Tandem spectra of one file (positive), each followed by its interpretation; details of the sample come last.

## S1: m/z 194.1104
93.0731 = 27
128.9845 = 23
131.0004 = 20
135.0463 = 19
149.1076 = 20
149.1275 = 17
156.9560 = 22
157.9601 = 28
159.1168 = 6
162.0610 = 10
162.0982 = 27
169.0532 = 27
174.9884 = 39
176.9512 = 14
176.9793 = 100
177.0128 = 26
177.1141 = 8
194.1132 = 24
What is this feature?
Reads as inorganic or metal-containing ion. A better scan would help confirm this. Eluted at 4.1 min.

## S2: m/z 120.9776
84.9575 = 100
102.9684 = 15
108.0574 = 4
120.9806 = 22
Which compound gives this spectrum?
Reads as inorganic or metal-containing ion. A better scan would help confirm this. Eluted at 5.9 min.

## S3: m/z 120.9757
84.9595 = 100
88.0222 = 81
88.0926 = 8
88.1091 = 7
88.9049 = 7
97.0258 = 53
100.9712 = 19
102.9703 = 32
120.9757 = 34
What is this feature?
Reads as inorganic or metal-containing ion. A better scan would help confirm this. Eluted at 4.5 min.

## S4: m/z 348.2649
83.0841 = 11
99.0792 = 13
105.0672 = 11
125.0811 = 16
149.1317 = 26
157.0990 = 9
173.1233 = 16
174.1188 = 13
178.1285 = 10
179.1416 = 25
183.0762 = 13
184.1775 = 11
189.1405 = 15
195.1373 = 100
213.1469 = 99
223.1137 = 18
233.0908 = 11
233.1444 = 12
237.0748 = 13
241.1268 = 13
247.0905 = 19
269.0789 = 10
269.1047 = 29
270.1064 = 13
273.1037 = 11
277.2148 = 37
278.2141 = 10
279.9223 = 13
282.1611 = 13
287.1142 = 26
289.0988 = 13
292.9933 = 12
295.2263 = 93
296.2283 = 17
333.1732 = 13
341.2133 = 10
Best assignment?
Formula candidates: C20H34N3O2+ (56% of fragment height). Fragments with one fitting formula: 83.0841 C6H11+. Eluted at 4.2 min.

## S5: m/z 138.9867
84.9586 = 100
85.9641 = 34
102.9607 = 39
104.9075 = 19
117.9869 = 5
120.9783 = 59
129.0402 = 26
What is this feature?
Reads as inorganic or metal-containing ion. A better scan would help confirm this. Eluted at 4.4 min.

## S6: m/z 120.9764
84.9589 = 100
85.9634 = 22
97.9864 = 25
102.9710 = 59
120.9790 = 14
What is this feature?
Reads as inorganic or metal-containing ion. Eluted at 5.0 min.

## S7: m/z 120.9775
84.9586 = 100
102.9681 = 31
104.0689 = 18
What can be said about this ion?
Reads as inorganic or metal-containing ion. A better scan would help confirm this. Eluted at 4.3 min.

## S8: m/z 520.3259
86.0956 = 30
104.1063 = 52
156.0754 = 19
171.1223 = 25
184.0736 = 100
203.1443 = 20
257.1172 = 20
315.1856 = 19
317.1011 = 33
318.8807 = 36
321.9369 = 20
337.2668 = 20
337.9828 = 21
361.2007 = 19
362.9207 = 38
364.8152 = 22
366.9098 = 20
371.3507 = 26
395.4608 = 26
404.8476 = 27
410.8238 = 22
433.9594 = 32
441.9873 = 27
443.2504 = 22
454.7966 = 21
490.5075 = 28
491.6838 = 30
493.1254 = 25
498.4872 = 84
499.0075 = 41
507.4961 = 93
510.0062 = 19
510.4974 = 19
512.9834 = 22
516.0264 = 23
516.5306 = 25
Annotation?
Fragments with one fitting formula: 104.1063 C5H14NO+, 86.0956 C5H12N+. Eluted at 5.7 min.

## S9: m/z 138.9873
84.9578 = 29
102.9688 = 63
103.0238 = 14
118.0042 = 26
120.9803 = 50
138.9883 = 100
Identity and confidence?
Reads as inorganic or metal-containing ion. A better scan would help confirm this. Eluted at 5.0 min.

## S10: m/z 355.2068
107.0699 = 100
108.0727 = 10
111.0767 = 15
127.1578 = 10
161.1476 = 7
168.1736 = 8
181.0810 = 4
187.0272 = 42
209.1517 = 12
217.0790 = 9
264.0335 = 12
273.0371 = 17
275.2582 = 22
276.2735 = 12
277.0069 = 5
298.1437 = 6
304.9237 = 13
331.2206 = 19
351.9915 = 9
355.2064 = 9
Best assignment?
Neutral losses: C6H10O4 to 209.1517. Fragments with one fitting formula: 168.1736 C11H22N+, 107.0699 C4H11O3+. Eluted at 6.0 min.

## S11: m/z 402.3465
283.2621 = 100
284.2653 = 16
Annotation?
Best ion formula, uncertain: C23H46NO4+. What was isolated is the M+2 isotope of that ion. Eluted at 6.1 min.

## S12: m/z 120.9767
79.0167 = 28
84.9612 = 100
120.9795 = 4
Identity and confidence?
Reads as inorganic or metal-containing ion. A better scan would help confirm this. Eluted at 5.2 min.

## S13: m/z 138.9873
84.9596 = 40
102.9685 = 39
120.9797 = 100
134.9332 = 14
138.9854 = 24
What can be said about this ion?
Best ion formula, uncertain: C3H7O2S2+. A better scan would help confirm this. Eluted at 5.6 min.
Peak assignments: m/z 102.9685 C3H3S2+ (2 H2O lost) | m/z 120.9797 C3H5OS2+ (H2O lost)

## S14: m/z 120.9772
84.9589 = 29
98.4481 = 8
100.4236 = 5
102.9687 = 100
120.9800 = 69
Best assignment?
Best ion formula, uncertain: C2H2ClN2O2+. Eluted at 6.0 min.
Peak assignments: m/z 102.9687 C2ClN2O+ (H2O lost) | m/z 120.9800 precursor

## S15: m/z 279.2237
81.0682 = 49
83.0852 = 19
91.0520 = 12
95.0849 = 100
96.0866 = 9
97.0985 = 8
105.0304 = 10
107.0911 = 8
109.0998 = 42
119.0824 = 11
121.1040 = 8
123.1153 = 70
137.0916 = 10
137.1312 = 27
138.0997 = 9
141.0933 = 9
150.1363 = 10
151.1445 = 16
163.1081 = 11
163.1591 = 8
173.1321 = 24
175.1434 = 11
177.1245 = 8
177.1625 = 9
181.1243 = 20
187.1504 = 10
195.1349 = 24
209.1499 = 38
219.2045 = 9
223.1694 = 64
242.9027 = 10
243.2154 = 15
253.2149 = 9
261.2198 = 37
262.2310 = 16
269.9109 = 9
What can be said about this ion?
Not annotated. Eluted at 5.9 min.

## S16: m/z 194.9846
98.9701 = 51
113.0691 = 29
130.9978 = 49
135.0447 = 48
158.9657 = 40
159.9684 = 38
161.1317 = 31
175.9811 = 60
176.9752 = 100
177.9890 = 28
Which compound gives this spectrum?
Reads as inorganic or metal-containing ion. A better scan would help confirm this. Eluted at 4.8 min.

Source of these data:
Organism or sample type: Homo sapiens
Mass spectrometer: maXis
Run details: method: C18 reverse phase, ESI positive, maXis; material: facial skin swab; clinical group: healthy; extract: ethanol-water 1:1
Dataset: Shiseido skin samples
Keywords: skin, beauty products
MassIVE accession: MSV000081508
